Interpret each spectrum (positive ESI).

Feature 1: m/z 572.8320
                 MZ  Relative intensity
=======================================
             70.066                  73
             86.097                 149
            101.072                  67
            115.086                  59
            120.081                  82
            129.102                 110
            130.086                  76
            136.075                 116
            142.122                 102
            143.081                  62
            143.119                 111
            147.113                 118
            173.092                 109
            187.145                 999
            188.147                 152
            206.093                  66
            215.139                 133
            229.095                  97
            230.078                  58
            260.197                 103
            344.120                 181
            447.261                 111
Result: By mass alone: 173.092 C7H13N2O3+, 147.113 C6H15N2O2+, 143.081 C6H11N2O2+, 120.081 C8H10N+, 86.097 C5H12N+, 70.066 C4H8N+. Formula: undetermined. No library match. Eluted at 208 s.

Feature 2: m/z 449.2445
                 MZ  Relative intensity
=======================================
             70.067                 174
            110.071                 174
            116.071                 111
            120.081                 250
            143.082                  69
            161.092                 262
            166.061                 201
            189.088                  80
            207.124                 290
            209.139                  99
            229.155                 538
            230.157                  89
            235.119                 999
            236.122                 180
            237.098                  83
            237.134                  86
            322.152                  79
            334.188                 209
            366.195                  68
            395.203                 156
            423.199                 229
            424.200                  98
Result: Probably not a sample metabolite as such: magnesium adduct ion, MgC17H37N4O8+. Eluted at 217 s.

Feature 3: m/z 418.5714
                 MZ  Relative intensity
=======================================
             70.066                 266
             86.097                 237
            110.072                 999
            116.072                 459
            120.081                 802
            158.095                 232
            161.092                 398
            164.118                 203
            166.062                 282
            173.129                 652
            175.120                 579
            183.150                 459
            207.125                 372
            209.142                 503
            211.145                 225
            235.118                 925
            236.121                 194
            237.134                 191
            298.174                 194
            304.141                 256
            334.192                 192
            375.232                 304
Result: By mass alone: 164.118 C9H14N3+, 161.092 C6H13N2O3+, 120.081 C8H10N+, 86.097 C5H12N+. Commonly read as 120.081 (phenylalanine immonium), 86.097 (leucine or isoleucine immonium), though other structures fit. Formula: undetermined. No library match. Eluted at 215 s.

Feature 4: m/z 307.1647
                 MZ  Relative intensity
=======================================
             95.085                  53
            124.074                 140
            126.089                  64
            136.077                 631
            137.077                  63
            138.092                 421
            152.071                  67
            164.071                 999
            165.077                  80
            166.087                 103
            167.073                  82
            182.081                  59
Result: Composition C16H23N2O4+; not identified further. This scan alone may not settle the call. Eluted at 212 s.
Assigned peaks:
- m/z 95.085 C7H11+
- m/z 136.077 C8H10NO+
- m/z 138.092 C8H12NO+
- m/z 152.071 C8H10NO2+
- m/z 164.071 C9H10NO2+
- m/z 166.087 C9H12NO2+
- m/z 182.081 C9H12NO3+

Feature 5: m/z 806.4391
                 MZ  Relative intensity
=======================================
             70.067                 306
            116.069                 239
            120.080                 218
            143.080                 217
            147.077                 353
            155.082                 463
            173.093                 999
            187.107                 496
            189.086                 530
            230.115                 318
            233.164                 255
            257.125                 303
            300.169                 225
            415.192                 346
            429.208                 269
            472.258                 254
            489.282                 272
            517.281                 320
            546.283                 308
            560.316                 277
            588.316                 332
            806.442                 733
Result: Tentative composition C37H60N9O11+. This scan alone may not settle the call. Eluted at 202 s.
Assigned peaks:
- m/z 147.077 C5H11N2O3+
- m/z 155.082 C7H11N2O2+
- m/z 173.093 C7H13N2O3+
- m/z 187.107 C8H15N2O3+
- m/z 230.115 C10H12N7+
- m/z 233.164 C12H19N5+•
- m/z 257.125 C10H17N4O4+
- m/z 300.169 C13H18N9+
- m/z 472.258 C26H36N2O6+•
- m/z 560.316 C22H42N9O8+
- m/z 806.442 C37H60N9O11+ (precursor)

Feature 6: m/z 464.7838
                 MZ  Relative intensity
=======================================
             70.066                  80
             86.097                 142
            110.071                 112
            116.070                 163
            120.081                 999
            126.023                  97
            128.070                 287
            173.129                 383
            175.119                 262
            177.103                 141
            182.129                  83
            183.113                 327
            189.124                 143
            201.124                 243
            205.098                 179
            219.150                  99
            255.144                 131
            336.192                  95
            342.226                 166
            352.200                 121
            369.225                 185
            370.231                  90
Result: By mass alone: 173.129 C8H17N2O2+, 120.081 C8H10N+, 116.070 C5H10NO2+, 110.071 C5H8N3+, 86.097 C5H12N+, 70.066 C4H8N+. Commonly read as 120.081 (phenylalanine immonium), though other structures fit. Formula: undetermined. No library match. Eluted at 204 s.

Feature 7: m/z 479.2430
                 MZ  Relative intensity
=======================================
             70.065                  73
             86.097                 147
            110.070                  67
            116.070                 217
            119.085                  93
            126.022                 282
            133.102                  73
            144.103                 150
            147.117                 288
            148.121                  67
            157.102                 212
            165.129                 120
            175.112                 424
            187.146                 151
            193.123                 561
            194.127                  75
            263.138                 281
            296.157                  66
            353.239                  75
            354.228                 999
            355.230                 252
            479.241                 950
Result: By mass alone: 147.117 C11H15+, 144.103 C7H14NO2+, 133.102 C10H13+, 116.070 C5H10NO2+, 86.097 C5H12N+, 70.065 C4H8N+. Formula: undetermined. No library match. Eluted at 212 s.

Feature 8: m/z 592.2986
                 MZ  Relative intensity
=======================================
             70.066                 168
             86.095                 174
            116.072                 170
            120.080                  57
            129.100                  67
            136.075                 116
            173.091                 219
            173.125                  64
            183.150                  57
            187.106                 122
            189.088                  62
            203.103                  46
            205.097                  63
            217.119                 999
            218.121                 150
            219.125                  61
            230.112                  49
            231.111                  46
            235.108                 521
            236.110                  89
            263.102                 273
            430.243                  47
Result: C28H42N5O9+; most likely C28H41N5O9 as [M+H]+. No structure assigned. Eluted at 217 s.
Structure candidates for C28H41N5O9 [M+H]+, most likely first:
- CC(C)CC(NC(=O)C(Cc1ccccc1)NC(=O)C(N)CC(=O)O)C(=O)N1CCCC1C(=O)NC(C(=O)O)C(C)O (in silico), p=0.07
- CCC(C)C(NC(=O)C(Cc1ccccc1)NC(=O)C(N)CC(=O)O)C(=O)N1CCCC1C(=O)NC(C(=O)O)C(C)O (in silico), p=0.06
- not listed, p=0.87
Assigned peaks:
- m/z 70.066 C4H8N+
- m/z 116.072 C5H10NO2+
- m/z 120.080 C8H10N+
- m/z 136.075 C8H10NO+
- m/z 183.150 C10H19N2O+
- m/z 189.088 C7H13N2O4+
- m/z 203.103 C8H15N2O4+
- m/z 205.097 C11H13N2O2+
- m/z 217.119 C9H17N2O4+
- m/z 235.108 C12H15N2O3+
- m/z 263.102 C13H15N2O4+
- m/z 430.243 C21H36NO8+

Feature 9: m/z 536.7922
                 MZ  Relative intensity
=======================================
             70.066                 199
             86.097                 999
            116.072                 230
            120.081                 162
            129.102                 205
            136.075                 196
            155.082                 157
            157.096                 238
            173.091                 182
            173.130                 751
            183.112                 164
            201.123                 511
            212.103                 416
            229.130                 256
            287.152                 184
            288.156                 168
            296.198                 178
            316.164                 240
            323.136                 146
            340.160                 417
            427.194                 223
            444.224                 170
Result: By mass alone: 120.081 C8H10N+, 86.097 C5H12N+, 70.066 C4H8N+. Commonly read as 120.081 (phenylalanine immonium), 86.097 (leucine or isoleucine immonium), 70.066 (proline immonium), though other structures fit. Formula: undetermined. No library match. Eluted at 205 s.

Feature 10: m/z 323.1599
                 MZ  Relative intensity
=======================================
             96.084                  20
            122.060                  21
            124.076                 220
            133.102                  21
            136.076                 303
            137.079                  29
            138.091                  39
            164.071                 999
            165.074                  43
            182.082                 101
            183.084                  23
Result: Tentative composition C16H23N2O5+. Eluted at 199 s.
Assigned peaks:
- m/z 124.076 C7H10NO+
- m/z 136.076 C8H10NO+
- m/z 164.071 C9H10NO2+
- m/z 182.082 C9H12NO3+

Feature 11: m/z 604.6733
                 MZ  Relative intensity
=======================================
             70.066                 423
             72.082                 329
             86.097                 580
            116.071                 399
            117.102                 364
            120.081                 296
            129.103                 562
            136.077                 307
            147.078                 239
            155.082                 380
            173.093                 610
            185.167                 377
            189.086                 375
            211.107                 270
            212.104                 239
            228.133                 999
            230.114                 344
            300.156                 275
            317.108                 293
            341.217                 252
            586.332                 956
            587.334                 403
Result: By mass alone: 129.103 C6H13N2O+, 120.081 C8H10N+, 117.102 C5H13N2O+, 116.071 C5H10NO2+, 86.097 C5H12N+. Commonly read as 120.081 (phenylalanine immonium), 86.097 (leucine or isoleucine immonium), though other structures fit. Formula: undetermined. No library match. Eluted at 200 s.

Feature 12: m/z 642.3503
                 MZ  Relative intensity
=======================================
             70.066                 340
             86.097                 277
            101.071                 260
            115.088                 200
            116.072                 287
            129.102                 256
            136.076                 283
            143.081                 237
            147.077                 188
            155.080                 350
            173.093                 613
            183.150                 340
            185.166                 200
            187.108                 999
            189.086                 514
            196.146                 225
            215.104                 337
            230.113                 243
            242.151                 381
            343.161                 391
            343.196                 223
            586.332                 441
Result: By mass alone: 173.093 C7H13N2O3+, 147.077 C5H11N2O3+, 143.081 C6H11N2O2+, 136.076 C8H10NO+, 101.071 C4H9N2O+, 86.097 C5H12N+, 70.066 C4H8N+. Commonly read as 136.076 (tyrosine immonium), 86.097 (leucine or isoleucine immonium), 70.066 (proline immonium), though other structures fit. Formula: undetermined. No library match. Eluted at 204 s.

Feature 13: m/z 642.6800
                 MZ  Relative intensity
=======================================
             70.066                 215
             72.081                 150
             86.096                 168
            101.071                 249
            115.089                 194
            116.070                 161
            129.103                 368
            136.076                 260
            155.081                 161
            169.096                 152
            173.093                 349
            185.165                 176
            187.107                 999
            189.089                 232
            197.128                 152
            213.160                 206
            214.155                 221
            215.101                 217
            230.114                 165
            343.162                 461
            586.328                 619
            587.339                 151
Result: By mass alone: 173.093 C7H13N2O3+, 129.103 C6H13N2O+, 101.071 C4H9N2O+, 86.096 C5H12N+, 72.081 C4H10N+. Commonly read as 86.096 (leucine or isoleucine immonium), though other structures fit. Formula: undetermined. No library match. Eluted at 207 s.

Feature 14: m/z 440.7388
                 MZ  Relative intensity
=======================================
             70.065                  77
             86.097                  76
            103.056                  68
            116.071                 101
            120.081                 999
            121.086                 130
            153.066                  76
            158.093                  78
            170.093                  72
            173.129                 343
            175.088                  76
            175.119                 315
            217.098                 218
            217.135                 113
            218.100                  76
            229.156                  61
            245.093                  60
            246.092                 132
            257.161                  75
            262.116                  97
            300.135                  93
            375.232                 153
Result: By mass alone: 173.129 C8H17N2O2+, 158.093 C6H12N3O2+, 153.066 C7H9N2O2+, 120.081 C8H10N+, 116.071 C5H10NO2+, 86.097 C5H12N+, 70.065 C4H8N+. Commonly read as 120.081 (phenylalanine immonium), though other structures fit. Formula: undetermined. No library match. Eluted at 207 s.

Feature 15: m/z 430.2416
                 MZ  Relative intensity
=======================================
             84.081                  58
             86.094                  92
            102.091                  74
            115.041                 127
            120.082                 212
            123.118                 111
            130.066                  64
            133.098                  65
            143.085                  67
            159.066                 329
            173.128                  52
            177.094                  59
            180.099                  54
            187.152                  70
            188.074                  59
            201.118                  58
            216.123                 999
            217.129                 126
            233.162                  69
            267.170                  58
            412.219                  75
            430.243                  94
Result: By mass alone: 120.082 C8H10N+, 84.081 C5H10N+. Commonly read as 120.082 (phenylalanine immonium), though other structures fit. Formula: undetermined. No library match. Eluted at 211 s.

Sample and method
Organism or sample type: Acinonyx jubatus
MS platform: maXis
Preparation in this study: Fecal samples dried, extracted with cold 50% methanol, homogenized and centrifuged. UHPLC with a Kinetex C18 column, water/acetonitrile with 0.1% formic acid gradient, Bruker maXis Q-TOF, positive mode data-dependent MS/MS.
Method: C18 UHPLC, maXis Q-TOF, positive mode
Material: feces
Extract: 50% methanol
Treatment: diet transition phase 2
Project: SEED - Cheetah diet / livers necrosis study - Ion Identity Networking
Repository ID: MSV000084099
